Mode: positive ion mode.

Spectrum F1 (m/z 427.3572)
above 60% of base peak at m/z 149.096 [C10H13O+]	165.091 [C10H13O2+].
5-25% at m/z 81.070 [C6H9+]	93.070 [C7H9+]	95.086 [C7H11+]	107.086 [C8H11+]	109.101 [C8H13+]	119.086 [C9H11+]	121.101	123.117 [C9H15+]	133.101 [C10H13+]	135.116	147.117 [C11H15+]	151.075 [C9H11O2+]	191.107 [C12H15O2+]	205.122 [C13H17O2+]	409.346 [C29H45O+ (loss of H2O)]	427.361 [precursor].
Best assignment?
Ion formula probably C29H47O2+. Class: Prenol lipids. A better scan would help confirm this. It comes off at 539 s.

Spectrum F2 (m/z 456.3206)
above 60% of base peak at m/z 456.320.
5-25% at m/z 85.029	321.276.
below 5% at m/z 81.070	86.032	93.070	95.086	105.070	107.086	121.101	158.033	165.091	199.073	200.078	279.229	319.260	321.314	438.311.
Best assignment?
Low-mass fragments fit 107.086 C8H11+, 95.086 C7H11+, 85.029 C4H5O2+, 81.070 C6H9+. No formula scored well. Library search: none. It comes off at 540 s.

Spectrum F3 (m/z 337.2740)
above 60% of base peak at m/z 81.070 [C6H9+]	95.086 [C7H11+].
25-60% at m/z 79.054 [C6H7+]	91.054 [C7H7+]	93.070 [C7H9+]	107.086 [C8H11+]	109.101 [C8H13+]	121.101	135.117.
5-25% at m/z 83.086 [C6H11+]	105.070 [C8H9+]	119.086 [C9H11+]	123.117 [C9H15+]	133.101 [C10H13+]	147.117 [C11H15+]	149.133 [C11H17+]	219.211 [C16H27+]	337.272 [precursor].
What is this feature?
Likely formula C21H38O4 ([M+H-H2O]+, ion C21H37O3+). It comes off at 541 s.

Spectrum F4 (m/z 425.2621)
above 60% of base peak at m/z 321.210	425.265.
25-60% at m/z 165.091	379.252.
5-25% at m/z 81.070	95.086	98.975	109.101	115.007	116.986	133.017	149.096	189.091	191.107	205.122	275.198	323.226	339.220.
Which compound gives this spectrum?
Low-mass fragments fit 165.091 C10H13O2+, 149.096 C10H13O+, 109.101 C8H13+, 95.086 C7H11+, 81.070 C6H9+. No formula scored well. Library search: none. It comes off at 542 s.

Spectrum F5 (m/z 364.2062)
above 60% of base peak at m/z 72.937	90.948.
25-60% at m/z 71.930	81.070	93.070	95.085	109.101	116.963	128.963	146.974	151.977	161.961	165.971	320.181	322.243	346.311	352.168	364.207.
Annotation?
Low-mass fragments fit 109.101 C8H13+, 95.085 C7H11+, 93.070 C7H9+, 81.070 C6H9+. No formula scored well. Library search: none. It comes off at 544 s.

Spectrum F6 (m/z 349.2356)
above 60% of base peak at m/z 349.235 [precursor].
5-25% at m/z 123.080 [C8H11O+]	179.143 [C12H19O+].
below 5% at m/z 79.054 [C6H7+]	81.070 [C6H9+]	93.070 [C7H9+]	95.086 [C7H11+]	107.086 [C8H11+]	109.065 [C7H9O+]	109.101 [C8H13+]	119.086 [C9H11+]	121.101	125.021 [C4H6NaO3+]	133.101 [C10H13+]	135.080 [C9H11O+]	137.096 [C9H13O+]	151.112 [C10H15O+]	293.211 [C18H29O3+ (loss of CH5NaO)].
What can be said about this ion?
Ion formula probably C19H34NaO4+. It comes off at 545 s.

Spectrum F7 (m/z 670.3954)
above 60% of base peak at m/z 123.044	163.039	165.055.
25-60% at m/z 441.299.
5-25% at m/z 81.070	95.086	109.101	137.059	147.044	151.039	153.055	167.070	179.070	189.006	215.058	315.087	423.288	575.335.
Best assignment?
Candidate ion formulas, none certain: C38H56NO9+ 0.74. If right, neutral C38H55NO9, [M+H]+. Under C38H56NO9+: fragments: 575.335 C36H47O6+, 441.299 C28H41O4+, 423.288 C28H39O3+, 315.087 C17H15O6+, 179.070 C10H11O3+, 167.070 C9H11O3+, 165.055 C9H9O3+, 163.039 C9H7O3+, 153.055 C8H9O3+, 151.039 C8H7O3+, 147.044 C9H7O2+, 137.059 C8H9O2+, 123.044 C7H7O2+, 109.101 C8H13+, 95.086 C7H11+, 81.070 C6H9+. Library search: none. It comes off at 548 s.

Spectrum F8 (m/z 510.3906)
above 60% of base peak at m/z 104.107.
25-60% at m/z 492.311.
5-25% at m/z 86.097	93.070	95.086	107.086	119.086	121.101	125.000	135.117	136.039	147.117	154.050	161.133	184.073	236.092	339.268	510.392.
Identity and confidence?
Low-mass fragments fit 161.133 C12H17+, 154.050 C7H8NO3+, 147.117 C11H15+, 119.086 C9H11+, 107.086 C8H11+, 104.107 C5H14NO+, 95.086 C7H11+, 93.070 C7H9+, 86.097 C5H12N+. Commonly read as 104.107 (choline), though other structures fit. No formula scored well. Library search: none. It comes off at 548 s.

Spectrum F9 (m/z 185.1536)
above 60% of base peak at m/z 83.086 [C6H11+]	149.133 [C11H17+ (loss of 2 H2O)].
25-60% at m/z 81.070 [C6H9+]	93.070 [C7H9+ (loss of C4H12O2)]	95.086 [C7H11+ (loss of C4H10O2)]	97.065 [C6H9O+ (loss of C5H12O)]	107.086 [C8H11+ (loss of C3H10O2)]	109.101 [C8H13+ (loss of C3H8O2)]	111.081 [C7H11O+ (loss of C4H10O)]	121.101	167.143 [C11H19O+ (loss of H2O)].
5-25% at m/z 71.086 [C5H11+]	79.054 [C6H7+]	83.049 [C5H7O+]	97.101 [C7H13+ (loss of C4H8O2)]	116.972	117.980	125.096 [C8H13O+ (loss of C3H8O)].
What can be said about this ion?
[M+H]+ of C11H20O2; probably delta-Undecalactone, CCCCCCC1CCCC(=O)O1 or a near isomer. Class: Lactones. It comes off at 551 s.
Chance of each structure: delta-Undecalactone, CCCCCCC1CCCC(=O)O1 as [M+H]+, p=12% | 3S-hydroxy-undecanoic acid, CCCCCCCCC(O)CC(=O)O as [M+H-H2O]+, p=5% | gamma-Undecalactone, CCCCCCCC1CCC(=O)O1 as [M+H]+, p=5% | CCCCCCC1(C)CCC(=O)O1 as [M+H]+, p=4% | not listed, p=74%

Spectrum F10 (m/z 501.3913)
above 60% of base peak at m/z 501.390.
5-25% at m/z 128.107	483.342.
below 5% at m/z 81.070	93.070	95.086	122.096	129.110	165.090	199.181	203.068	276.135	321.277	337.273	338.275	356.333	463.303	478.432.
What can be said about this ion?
Low-mass fragments fit 128.107 C7H14NO+, 95.086 C7H11+, 93.070 C7H9+, 81.070 C6H9+. No formula scored well. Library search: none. It comes off at 552 s.

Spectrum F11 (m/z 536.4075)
above 60% of base peak at m/z 104.107 [C5H14NO+].
5-25% at m/z 86.097 [C5H12N+]	125.000 [C2H6O4P+]	184.073 [C5H15NO4P+]	536.407 [precursor].
below 5% at m/z 71.073.
Best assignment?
Likely the lipid LPC O-20:1 (C28H58NO6P, [M+H]+). It comes off at 557 s.

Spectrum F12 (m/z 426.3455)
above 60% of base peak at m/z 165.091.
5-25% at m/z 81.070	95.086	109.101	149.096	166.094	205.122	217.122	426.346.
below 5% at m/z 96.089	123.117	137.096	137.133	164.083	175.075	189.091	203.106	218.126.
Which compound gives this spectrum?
Low-mass fragments fit 149.096 C10H13O+, 109.101 C8H13+, 95.086 C7H11+, 81.070 C6H9+. No formula scored well. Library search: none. It comes off at 559 s.

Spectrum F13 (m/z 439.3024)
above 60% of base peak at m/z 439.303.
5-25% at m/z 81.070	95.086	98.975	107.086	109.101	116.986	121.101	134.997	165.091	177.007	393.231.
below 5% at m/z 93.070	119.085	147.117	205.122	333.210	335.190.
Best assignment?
Low-mass fragments fit 165.091 C10H13O2+, 147.117 C11H15+, 119.085 C9H11+, 109.101 C8H13+, 107.086 C8H11+, 95.086 C7H11+, 93.070 C7H9+, 81.070 C6H9+. No formula scored well. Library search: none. It comes off at 560 s.

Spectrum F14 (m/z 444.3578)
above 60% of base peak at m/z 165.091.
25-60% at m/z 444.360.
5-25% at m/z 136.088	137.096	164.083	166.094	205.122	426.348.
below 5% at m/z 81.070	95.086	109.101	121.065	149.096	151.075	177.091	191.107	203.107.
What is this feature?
Candidate ion formulas, none certain: C27H46N3O2+ 0.68. If right, neutral C27H45N3O2, [M+H]+. Under C27H46N3O2+: assigned ions: 426.348 C27H44N3O+, 205.122 C13H17O2+, 165.091 C10H13O2+, 137.096 C9H13O+, 95.086 C7H11+. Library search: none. It comes off at 562 s.

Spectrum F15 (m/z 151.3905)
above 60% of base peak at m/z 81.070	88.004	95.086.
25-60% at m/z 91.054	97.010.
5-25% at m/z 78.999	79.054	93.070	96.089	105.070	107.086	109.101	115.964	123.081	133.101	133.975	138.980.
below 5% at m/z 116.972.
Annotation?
No formula scored well. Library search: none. It comes off at 564 s.

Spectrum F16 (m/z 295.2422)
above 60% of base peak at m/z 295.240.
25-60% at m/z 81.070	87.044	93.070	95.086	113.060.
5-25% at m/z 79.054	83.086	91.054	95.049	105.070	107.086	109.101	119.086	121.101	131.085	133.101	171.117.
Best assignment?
Low-mass fragments fit 171.117 C13H15+, 133.101 C10H13+, 131.085 C10H11+, 119.086 C9H11+, 109.101 C8H13+, 107.086 C8H11+, 105.070 C8H9+, 95.086 C7H11+, 95.049 C6H7O+, 93.070 C7H9+, 91.054 C7H7+, 87.044 C4H7O2+, 83.086 C6H11+, 81.070 C6H9+, 79.054 C6H7+. Commonly read as 91.054 (benzyl or tropylium), though other structures fit. No formula scored well. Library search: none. It comes off at 565 s.

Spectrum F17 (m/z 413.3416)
above 60% of base peak at m/z 177.091 [C11H13O2+].
25-60% at m/z 151.075 [C9H11O2+]	191.107 [C12H15O2+]	413.342 [precursor].
5-25% at m/z 71.086 [C5H11+]	83.086 [C6H11+]	97.101 [C7H13+]	159.080 [C11H11O+]	189.091 [C12H13O2+]	203.107 [C13H15O2+]	217.122 [C14H17O2+]	231.138 [C15H19O2+].
below 5% at m/z 81.070 [C6H9+]	95.085 [C7H11+]	123.081	130.050	149.096	188.083.
Identity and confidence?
Ion formula C28H45O2+; adduct and structure open. Class: Prenol lipids. A better scan would help confirm this. It comes off at 566 s.

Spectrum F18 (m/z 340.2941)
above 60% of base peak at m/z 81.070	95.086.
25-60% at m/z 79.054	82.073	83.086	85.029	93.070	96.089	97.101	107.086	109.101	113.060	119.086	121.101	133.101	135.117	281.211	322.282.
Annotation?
Neutral losses: H2O to 322.282. Low-mass fragments fit 133.101 C10H13+, 119.086 C9H11+, 113.060 C6H9O2+, 109.101 C8H13+, 107.086 C8H11+, 97.101 C7H13+, 95.086 C7H11+, 93.070 C7H9+, 85.029 C4H5O2+, 83.086 C6H11+, 81.070 C6H9+, 79.054 C6H7+. No formula scored well. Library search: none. It comes off at 566 s.

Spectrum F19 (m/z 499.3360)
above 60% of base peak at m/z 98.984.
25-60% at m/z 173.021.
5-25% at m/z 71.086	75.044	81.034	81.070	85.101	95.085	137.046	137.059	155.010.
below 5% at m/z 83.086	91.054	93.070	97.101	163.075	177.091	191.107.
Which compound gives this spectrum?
Low-mass fragments fit 137.046 C5H5N4O+, 95.085 C7H11+, 85.101 C6H13+, 81.070 C6H9+, 81.034 C5H5O+, 75.044 C3H7O2+, 71.086 C5H11+. No formula scored well. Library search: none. It comes off at 570 s.

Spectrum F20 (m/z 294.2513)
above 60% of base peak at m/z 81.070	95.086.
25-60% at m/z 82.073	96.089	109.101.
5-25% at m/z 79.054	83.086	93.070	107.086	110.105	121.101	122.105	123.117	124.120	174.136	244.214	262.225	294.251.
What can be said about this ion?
Likely formula C19H32O2 ([M+H]+, ion C19H33O2+). Class: Fatty Acyls. What was isolated is the M+1 isotope of that ion. It comes off at 571 s.

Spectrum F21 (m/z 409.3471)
above 60% of base peak at m/z 81.070 [C6H9+]	95.086 [C7H11+]	105.070 [C8H9+]	113.000	119.085 [C9H11+]	169.026	175.148 [C13H19+]	409.348 [precursor].
25-60% at m/z 93.070 [C7H9+]	107.086 [C8H11+]	109.101 [C8H13+]	111.080 [C7H11O+]	121.101	133.101 [C10H13+]	135.117	147.117 [C11H15+]	161.133 [C12H17+]	177.164 [C13H21+].
Identity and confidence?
Ion formula C29H45O+; adduct and structure open. This ion alone may not settle the call. It comes off at 572 s.

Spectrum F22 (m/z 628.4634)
above 60% of base peak at m/z 103.039 [C4H7O3+].
25-60% at m/z 89.060 [C4H9O2+].
5-25% at m/z 71.086 [C5H11+]	73.065 [C4H9O+]	85.101 [C6H13+]	87.044 [C4H7O2+]	103.075 [C5H11O2+]	117.091 [C6H13O2+]	131.070 [C6H11O3+]	133.086 [C6H13O3+]	147.065 [C6H11O4+]	271.263 [C17H35O2+].
below 5% at m/z 97.101 [C7H13+]	177.112 [C8H17O4+]	207.123	235.117	315.291	429.236.
Annotation?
Tentatively CCCCCCCCCCCCCOCCOCCOCCOCCOCCOCCOCCOCCOCC(=O)O or a related isomer (C31H62O11, [M+NH4]+). Class: Carboxylic acids and derivatives. It comes off at 577 s.
Chance of each structure for C31H62O11 [M+NH4]+: CCCCCCCCCCCCCOCCOCCOCCOCCOCCOCCOCCOCCOCC(=O)O, p=34% | not listed, p=66%

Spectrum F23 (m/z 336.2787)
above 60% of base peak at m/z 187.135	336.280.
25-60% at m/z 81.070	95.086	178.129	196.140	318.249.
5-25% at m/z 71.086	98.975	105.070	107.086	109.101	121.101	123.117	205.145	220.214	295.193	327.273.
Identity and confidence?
Low-mass fragments fit 123.117 C9H15+, 109.101 C8H13+, 107.086 C8H11+, 105.070 C8H9+, 95.086 C7H11+, 81.070 C6H9+, 71.086 C5H11+. No formula scored well. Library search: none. It comes off at 581 s.

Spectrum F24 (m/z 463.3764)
above 60% of base peak at m/z 165.091 [C10H13O2+].
5-25% at m/z 95.086 [C7H11+]	137.096 [C9H13O+]	403.282.
below 5% at m/z 81.070 [C6H9+]	93.070	109.101	119.086	149.096	164.083	166.094	205.122	445.371	463.371.
Annotation?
Likely formula C29H50O4 ([M+H]+, ion C29H51O4+). Class: Prenol lipids. It comes off at 582 s.
Chance of each structure for C29H50O4 [M+H]+: Cc1c(C)c2c(c(C)c1O)CCC(C)(CCCC(C)CCCC(C)(O)CCCC(C)(C)O)O2, p=48% | Cc1c(C)c2c(c(C)c1O)CCC(C)(CCCC(C)CC(O)CC(C)CCCC(C)(C)O)O2, p=4% | not listed, p=48%

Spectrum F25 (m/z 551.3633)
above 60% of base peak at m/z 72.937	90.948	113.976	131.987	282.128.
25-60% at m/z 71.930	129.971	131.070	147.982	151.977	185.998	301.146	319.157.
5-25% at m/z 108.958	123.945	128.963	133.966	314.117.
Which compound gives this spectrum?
Low-mass fragments fit 131.070 C6H11O3+. No formula scored well. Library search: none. It comes off at 585 s.

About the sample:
Organisms in the study include: Homo sapiens, Solanum lycopersicum
Instrument: Q Exactive
Preparation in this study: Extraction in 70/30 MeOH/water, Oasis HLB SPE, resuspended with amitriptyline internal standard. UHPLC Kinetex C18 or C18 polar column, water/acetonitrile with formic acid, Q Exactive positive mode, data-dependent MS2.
Group: mixture percent fecal 1_fecal 2_tomato_serum: 50_50_0_0
Method: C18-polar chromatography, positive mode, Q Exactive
Material: mixture of extracts
Extract: 70/30 methanol/water, SPE
Study: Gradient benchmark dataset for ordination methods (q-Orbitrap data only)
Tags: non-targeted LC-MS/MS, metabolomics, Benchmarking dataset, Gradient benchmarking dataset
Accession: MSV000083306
